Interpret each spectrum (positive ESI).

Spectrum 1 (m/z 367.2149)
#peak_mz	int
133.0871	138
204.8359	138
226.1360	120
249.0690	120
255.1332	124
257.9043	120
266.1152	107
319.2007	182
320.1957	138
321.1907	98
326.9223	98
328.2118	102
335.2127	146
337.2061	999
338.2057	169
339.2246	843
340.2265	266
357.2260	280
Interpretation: Mass differences fit CH2O to 337.2061. No confident formula. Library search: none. Retention time: 48 s.

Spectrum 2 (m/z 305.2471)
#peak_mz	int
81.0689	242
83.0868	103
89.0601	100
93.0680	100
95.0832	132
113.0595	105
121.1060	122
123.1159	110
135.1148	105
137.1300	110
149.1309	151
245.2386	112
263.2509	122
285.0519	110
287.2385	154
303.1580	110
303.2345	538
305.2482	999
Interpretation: Ion formula C20H33O2+; adduct and structure open. Retention time: 64 s.

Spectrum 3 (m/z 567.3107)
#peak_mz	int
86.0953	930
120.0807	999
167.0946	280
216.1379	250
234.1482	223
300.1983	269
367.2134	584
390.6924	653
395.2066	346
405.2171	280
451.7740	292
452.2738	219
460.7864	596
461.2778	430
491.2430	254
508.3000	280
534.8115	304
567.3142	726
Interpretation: By mass alone: 86.0953 C5H12N+. Often a marker: 86.0953 (leucine or isoleucine immonium); isomers are possible. No confident formula. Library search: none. Retention time: 212 s.

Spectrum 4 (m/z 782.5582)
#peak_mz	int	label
126.0241	319
161.1316	118
175.1501	112
177.1249	149	C10H18NaO+
184.0776	999	C12H10NO+
300.1235	92
319.2495	112
337.2523	100
355.2650	169	C24H35O2+
373.2690	100
443.7562	92
460.1678	92
462.2721	195
480.2774	675
486.2686	112
498.2888	256
505.2815	92
782.5631	207	C42H82NNaO8P+ (precursor)
Interpretation: Best ion formula, uncertain: C42H82NNaO8P+. A better scan would help confirm this. Estimated probability 0.52. Retention time: 613 s.

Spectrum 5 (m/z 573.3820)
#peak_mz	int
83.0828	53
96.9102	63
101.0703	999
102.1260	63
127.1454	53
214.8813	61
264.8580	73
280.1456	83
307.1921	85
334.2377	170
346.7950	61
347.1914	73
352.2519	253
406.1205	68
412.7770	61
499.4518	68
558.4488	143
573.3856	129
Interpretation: By mass alone: 102.1260 C6H16N+, 101.0703 C4H9N2O+. No confident formula. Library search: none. Retention time: 703 s.

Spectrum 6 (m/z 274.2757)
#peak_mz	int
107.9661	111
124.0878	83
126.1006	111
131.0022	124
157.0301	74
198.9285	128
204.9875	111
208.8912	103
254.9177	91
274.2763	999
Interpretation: Best ion formula, uncertain: C16H36NO2+. A better scan would help confirm this. Retention time: 763 s.

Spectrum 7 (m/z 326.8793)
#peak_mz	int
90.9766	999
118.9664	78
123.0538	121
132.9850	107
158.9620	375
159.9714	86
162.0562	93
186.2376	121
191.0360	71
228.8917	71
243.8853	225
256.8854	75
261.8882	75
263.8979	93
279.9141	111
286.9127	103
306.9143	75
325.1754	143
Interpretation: Likely inorganic or metal-containing ion. A better scan would help confirm this. Estimated probability 0.75. Retention time: 828 s.

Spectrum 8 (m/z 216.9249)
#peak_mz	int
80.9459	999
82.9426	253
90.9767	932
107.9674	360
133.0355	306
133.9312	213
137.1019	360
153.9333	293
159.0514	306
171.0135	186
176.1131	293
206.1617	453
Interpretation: Probably not a sample metabolite as such: salt cluster ion, C2O2ClF3Na3+. A better scan would help confirm this. Estimated probability 0.93. Retention time: 829 s.

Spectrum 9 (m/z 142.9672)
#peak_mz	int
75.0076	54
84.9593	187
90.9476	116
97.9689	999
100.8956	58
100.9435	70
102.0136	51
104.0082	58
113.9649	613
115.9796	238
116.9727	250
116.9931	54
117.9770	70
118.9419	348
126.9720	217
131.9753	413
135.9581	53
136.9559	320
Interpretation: Likely inorganic or metal-containing ion. Estimated probability 0.80. Retention time: 898 s.

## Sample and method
Instrument: maXis
Study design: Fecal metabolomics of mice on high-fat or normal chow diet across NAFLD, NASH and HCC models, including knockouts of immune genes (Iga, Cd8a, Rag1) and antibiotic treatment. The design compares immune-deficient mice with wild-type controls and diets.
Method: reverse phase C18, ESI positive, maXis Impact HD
Run type: blank
Title: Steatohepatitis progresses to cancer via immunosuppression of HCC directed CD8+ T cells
